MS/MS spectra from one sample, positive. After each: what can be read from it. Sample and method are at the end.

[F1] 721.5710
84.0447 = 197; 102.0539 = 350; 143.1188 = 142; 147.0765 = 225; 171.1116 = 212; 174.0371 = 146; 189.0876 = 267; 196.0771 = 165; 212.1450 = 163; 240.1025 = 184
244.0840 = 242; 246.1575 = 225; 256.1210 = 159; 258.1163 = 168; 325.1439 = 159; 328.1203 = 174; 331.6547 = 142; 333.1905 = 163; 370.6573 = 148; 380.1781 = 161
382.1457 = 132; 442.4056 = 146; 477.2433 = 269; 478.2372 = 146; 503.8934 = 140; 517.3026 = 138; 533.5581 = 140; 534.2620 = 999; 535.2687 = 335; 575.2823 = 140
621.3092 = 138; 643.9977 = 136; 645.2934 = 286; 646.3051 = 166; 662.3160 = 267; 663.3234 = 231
Low-mass fragments fit 102.0539 C4H8NO2+. No formula scored well. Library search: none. Retention 2.4 min.

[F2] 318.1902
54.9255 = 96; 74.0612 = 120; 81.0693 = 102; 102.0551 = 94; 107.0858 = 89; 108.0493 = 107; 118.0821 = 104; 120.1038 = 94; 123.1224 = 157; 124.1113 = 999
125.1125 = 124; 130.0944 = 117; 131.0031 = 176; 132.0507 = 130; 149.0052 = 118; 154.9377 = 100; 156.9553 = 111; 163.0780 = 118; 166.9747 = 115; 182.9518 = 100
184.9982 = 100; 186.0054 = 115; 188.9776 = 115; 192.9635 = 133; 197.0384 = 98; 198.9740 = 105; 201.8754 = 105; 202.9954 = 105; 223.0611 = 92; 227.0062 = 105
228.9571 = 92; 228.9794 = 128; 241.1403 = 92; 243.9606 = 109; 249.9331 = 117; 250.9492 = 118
Low-mass fragments fit 120.1038 C5H14NO2+, 102.0551 C4H8NO2+, 74.0612 C3H8NO+. No formula scored well. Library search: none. Retention 3.3 min.

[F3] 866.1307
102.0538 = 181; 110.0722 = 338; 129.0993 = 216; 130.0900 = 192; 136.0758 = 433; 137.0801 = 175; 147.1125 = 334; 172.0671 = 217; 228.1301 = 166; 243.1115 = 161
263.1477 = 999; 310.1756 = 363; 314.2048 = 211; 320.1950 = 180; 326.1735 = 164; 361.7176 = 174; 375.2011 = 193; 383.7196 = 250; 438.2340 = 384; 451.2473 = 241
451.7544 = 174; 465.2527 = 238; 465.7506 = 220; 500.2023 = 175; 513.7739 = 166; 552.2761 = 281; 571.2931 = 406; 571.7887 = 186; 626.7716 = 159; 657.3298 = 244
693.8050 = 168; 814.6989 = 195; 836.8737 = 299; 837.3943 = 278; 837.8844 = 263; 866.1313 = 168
Low-mass fragments fit 102.0538 C4H8NO2+. No formula scored well. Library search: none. Retention 3.5 min.

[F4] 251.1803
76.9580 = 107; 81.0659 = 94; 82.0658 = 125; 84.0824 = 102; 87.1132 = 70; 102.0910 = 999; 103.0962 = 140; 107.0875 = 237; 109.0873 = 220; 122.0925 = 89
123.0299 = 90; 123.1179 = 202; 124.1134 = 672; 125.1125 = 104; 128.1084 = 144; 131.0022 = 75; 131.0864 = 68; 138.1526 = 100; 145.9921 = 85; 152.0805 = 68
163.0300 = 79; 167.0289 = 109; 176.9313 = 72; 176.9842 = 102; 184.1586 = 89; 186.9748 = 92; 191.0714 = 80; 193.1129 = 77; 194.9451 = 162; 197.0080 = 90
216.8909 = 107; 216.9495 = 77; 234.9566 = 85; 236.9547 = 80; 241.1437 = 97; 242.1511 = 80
Low-mass fragments fit 131.0864 C10H11+, 123.1179 C9H15+. No formula scored well. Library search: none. Retention 3.7 min.

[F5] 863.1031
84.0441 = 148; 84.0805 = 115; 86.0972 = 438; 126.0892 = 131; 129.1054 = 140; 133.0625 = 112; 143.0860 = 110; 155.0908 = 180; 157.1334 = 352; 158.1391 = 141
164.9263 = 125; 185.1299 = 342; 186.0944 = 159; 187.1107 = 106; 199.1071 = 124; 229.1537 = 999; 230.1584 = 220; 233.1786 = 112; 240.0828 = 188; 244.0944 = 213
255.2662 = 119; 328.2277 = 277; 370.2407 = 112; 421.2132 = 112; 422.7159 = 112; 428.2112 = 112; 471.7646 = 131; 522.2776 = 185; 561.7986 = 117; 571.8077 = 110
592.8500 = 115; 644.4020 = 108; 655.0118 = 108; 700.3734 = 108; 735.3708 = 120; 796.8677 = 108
Low-mass fragments fit 143.0860 C11H11+, 86.0972 C5H12N+, 84.0805 C5H10N+. Often a marker: 86.0972 (leucine or isoleucine immonium); isomers are possible. No formula scored well. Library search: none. Retention 3.8 min.

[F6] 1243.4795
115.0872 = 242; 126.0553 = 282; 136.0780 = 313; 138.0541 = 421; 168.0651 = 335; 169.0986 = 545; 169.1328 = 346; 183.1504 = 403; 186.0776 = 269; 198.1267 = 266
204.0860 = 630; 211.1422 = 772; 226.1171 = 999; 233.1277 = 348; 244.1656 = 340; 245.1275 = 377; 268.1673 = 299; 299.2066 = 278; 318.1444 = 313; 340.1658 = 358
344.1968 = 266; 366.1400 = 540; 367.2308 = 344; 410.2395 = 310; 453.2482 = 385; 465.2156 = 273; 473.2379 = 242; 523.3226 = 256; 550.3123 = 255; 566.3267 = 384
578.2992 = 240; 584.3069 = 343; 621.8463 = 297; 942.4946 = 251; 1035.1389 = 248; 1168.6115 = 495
Low-mass fragments fit 115.0872 C5H11N2O+. No formula scored well. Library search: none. Retention 4.8 min.

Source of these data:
Organism or sample type: Homo sapiens
Acquired on: maXis
Material: breast milk
Method: RPLC positive mode, maXis impact HD
Project: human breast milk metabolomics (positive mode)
Tags: breast milk, prenatal, drugs
